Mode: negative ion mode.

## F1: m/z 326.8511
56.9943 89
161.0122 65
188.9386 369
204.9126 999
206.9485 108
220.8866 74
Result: Likely inorganic or metal-containing ion. Confidence 0.80. RT 1093 s. Energy setting: 35.

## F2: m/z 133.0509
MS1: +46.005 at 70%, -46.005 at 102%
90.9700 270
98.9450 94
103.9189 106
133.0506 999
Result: Ion formula probably C5H9O4-. A better scan would help confirm this. RT 1093 s. Energy setting: 35.

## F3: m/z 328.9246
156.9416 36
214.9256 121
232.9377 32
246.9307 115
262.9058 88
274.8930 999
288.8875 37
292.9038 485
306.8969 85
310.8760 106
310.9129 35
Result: Likely inorganic or metal-containing ion. Confidence 0.80. RT 1100 s. Energy setting: 35.

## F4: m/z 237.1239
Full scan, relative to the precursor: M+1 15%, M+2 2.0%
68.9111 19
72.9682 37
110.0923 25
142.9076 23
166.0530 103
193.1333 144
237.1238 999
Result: Ion formula probably C12H17N2O3-. A better scan would help confirm this. RT 1096 s. Energy setting: 35.

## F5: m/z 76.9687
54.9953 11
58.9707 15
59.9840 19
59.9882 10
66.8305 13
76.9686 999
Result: Likely inorganic or metal-containing ion. Confidence 0.80. RT 1089 s. Energy setting: 35.

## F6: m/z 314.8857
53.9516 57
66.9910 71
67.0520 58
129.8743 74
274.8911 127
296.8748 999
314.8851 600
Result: Likely inorganic or metal-containing ion. Confidence 0.65. RT 1107 s. Energy setting: 35.

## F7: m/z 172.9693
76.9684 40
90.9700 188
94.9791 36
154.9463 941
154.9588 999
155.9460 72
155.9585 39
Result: Likely inorganic or metal-containing ion. Confidence 0.80. The spectrum may be mixed. RT 1103 s. Energy setting: 35.

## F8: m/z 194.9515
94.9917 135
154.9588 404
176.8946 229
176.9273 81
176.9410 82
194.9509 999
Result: Likely inorganic or metal-containing ion. Confidence 0.80. RT 1107 s. Energy setting: 35.

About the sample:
Organism: Mus musculus
MS platform: Thermo Q Exactive Orbitrap
Health: diabetic pregnancy (hyperglycemic)
Material: fetal brain
Time: embryonic day 18
Genotype: Akita diabetic dam
Treatment: 13C-glucose infusion of dam for 3 hours
Dataset: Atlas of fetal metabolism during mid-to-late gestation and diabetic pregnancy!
